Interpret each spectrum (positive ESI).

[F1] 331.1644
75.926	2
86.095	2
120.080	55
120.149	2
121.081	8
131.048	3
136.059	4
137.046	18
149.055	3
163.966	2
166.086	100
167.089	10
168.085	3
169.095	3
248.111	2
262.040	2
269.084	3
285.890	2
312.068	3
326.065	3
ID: Ion formula probably C18H23N2O4+. This ion alone may not settle the call. Eluted at 1.2 min.

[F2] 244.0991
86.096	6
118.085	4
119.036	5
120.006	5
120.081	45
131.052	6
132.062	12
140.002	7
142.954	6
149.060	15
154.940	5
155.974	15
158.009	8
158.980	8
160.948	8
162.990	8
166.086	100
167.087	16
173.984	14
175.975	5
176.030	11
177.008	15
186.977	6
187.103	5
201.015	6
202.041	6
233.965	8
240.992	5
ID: Ion formula probably C11H18NO3S+. Confidence 0.55. Eluted at 1.1 min.
Fragment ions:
166.086 C9H12NO2+ (loss of C2H6OS)
131.052 C6H11OS+
120.081 C8H10N+
118.085 C5H12NO2+
86.096 C5H12N+

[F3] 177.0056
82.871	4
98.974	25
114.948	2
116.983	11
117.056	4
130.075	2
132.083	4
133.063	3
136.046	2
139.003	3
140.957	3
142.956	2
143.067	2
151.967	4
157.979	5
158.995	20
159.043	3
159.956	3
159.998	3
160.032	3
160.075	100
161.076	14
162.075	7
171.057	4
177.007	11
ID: Likely inorganic or metal-containing ion. This scan alone may not settle the call. Confidence 0.75. Eluted at 1.0 min.

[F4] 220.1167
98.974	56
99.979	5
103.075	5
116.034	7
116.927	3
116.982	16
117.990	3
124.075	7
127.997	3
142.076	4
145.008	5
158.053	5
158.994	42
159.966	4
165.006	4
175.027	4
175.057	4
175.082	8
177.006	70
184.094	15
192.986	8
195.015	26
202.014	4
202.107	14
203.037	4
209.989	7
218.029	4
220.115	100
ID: Composition C9H18NO5+; not identified further. Much of the strong signal is not assigned to this ion. Eluted at 1.2 min.

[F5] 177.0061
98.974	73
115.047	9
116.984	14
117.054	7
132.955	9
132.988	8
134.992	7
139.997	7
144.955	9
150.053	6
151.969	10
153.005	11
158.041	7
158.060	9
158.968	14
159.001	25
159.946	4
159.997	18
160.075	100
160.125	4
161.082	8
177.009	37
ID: Likely inorganic or metal-containing ion. This scan alone may not settle the call. Confidence 0.78. Eluted at 1.1 min.

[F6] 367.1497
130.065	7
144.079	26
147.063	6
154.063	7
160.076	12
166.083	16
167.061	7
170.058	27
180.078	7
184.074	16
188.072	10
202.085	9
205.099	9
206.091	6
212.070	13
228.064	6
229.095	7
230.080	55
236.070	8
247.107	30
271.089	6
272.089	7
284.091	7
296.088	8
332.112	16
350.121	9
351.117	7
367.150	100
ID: Neutral losses: NH3 to 350.121, H2O + NH3 to 332.112. Low-mass fragments fit 144.079 C10H10N+, 130.065 C9H8N+. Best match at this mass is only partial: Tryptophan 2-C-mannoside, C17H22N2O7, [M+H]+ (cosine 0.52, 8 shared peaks). Eluted at 1.2 min.

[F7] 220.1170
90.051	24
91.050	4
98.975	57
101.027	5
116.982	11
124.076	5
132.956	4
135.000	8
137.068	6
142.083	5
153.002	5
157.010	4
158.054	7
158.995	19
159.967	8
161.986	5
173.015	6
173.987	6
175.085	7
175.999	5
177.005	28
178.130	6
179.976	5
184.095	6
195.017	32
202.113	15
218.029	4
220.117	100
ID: Composition C9H18NO5+; not identified further. This scan alone may not settle the call. Much of the strong signal is not assigned to this ion. Eluted at 1.2 min.

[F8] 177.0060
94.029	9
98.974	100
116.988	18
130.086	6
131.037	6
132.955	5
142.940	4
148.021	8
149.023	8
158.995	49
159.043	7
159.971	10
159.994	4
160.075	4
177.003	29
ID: Likely metal adduct ion. Confidence 0.59. Eluted at 1.1 min.

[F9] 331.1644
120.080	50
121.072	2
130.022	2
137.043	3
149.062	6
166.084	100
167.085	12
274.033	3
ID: [2M+H]+ of C9H11NO2, probably Phenylalanine, NC(Cc1ccccc1)C(=O)O. Class: Carboxylic acids and derivatives. This ion alone may not settle the call. Confidence 0.83. Eluted at 1.2 min.
Fragment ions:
167.085 C13H11+
166.084 C9H12NO2+
120.080 C8H10N+ phenylalanine immonium

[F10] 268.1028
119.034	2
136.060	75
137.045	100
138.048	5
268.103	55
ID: [M+H]+ of C10H13N5O4, probably Adenosine, Nc1ncnc2c1ncn2C1OC(CO)C(O)C1O. Class: Purine nucleosides. Confidence 0.80. Eluted at 1.0 min.
Ranked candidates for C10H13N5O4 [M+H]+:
Adenosine, Nc1ncnc2c1ncn2C1OC(CO)C(O)C1O 0.80
something else 0.20
Fragment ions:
268.103 precursor
137.045 C5H5N4O+
136.060 C5H6N5+ protonated adenine

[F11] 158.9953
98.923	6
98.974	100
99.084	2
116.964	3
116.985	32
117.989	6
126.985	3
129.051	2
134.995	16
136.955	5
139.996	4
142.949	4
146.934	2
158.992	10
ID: Likely inorganic or metal-containing ion. Confidence 0.80. Eluted at 1.2 min.

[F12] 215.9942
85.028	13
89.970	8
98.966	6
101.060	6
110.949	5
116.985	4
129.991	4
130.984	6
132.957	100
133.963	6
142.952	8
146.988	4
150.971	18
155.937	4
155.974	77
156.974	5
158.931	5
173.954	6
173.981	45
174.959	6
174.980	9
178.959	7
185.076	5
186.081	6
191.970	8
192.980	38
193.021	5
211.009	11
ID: Likely inorganic or metal-containing ion. Confidence 0.80. Eluted at 1.2 min.

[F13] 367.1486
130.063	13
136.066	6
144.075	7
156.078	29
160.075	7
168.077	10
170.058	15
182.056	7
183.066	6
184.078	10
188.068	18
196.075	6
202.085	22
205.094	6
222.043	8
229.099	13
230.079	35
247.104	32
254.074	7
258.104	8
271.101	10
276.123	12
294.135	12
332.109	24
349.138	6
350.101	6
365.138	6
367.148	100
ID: C17H23N2O7+; most likely C17H22N2O7 as [M+H]+. No structure assigned. Confidence 0.79. Eluted at 1.2 min.
Ranked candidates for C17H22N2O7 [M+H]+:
1-beta-D-Glucopyranosyl-L-tryptophan, NC(Cc1cn(C2OC(CO)C(O)C(O)C2O)c2ccccc12)C(=O)O 0.34
Tryptophan 2-C-mannoside, NC(Cc1c(C2OC(CO)C(O)C(O)C2O)[nH]c2ccccc12)C(=O)O 0.16
something else 0.50
Fragment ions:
367.148 precursor
349.138 C17H21N2O6+ (loss of H2O)
332.109 C17H18NO6+ (loss of H2O + NH3)
230.079 C13H12NO3+
202.085 C12H12NO2+
196.075 C13H10NO+
183.066 C12H9NO+•
182.056 C9H10O4+•
170.058 C11H8NO+
168.077 C9H12O3+•
160.075 C10H10NO+
130.063 C9H8N+

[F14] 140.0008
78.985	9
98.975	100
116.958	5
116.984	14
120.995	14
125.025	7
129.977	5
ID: Likely inorganic or metal-containing ion. Confidence 0.80. Eluted at 1.3 min.

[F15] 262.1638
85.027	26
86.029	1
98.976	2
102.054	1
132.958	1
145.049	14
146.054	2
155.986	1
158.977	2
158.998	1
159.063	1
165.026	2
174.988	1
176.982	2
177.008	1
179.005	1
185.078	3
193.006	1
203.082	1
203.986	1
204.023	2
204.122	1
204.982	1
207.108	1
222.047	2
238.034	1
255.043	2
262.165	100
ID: Ion formula probably C12H24NO5+. Confidence 0.83. Eluted at 1.1 min.
Fragment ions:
262.165 precursor
204.122 C9H18NO4+ (loss of C3H6O)
145.049 C6H9O4+
102.054 C4H8NO2+
85.027 C4H5O2+

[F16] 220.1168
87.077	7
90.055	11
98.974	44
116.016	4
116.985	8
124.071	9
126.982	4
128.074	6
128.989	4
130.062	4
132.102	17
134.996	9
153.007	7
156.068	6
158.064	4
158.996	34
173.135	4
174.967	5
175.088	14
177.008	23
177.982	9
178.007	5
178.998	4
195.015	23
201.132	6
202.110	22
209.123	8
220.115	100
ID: Ion formula probably C9H18NO5+. Much of the strong signal is not assigned to this ion. Eluted at 1.2 min.

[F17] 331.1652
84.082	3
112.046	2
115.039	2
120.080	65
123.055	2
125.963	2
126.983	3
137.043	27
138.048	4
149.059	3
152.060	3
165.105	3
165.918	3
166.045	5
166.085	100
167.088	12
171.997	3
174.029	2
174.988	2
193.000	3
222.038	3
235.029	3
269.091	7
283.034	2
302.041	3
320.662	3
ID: Tentatively Phenylalanine, NC(Cc1ccccc1)C(=O)O (C9H11NO2, [2M+H]+). This ion alone may not settle the call. Confidence 0.57. Eluted at 1.2 min.
Fragment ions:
269.091 C15H13N2O3+ (loss of C3H10O)
166.085 C9H12NO2+
120.080 C8H10N+

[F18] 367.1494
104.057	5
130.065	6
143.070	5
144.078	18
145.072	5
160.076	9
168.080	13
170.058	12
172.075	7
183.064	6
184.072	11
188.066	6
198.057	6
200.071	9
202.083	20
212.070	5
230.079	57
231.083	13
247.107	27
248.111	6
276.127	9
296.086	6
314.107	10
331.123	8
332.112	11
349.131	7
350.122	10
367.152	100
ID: Neutral losses: NH3 to 350.122, H2O + NH3 to 332.112. Low-mass fragments fit 143.070 C7H11O3+, 130.065 C9H8N+. Eluted at 1.2 min.

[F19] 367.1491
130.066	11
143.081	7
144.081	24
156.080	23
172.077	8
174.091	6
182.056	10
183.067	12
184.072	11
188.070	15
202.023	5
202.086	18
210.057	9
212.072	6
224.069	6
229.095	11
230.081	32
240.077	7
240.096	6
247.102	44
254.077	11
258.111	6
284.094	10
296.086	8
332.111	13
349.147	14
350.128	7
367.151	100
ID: Neutral losses: H2O + NH3 to 332.111. Low-mass fragments fit 156.080 C11H10N+, 143.081 C6H11N2O2+. Eluted at 1.2 min.

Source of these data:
Source: Mus musculus
MS platform: maXis
Health: autism spectrum disorder model
Dataset: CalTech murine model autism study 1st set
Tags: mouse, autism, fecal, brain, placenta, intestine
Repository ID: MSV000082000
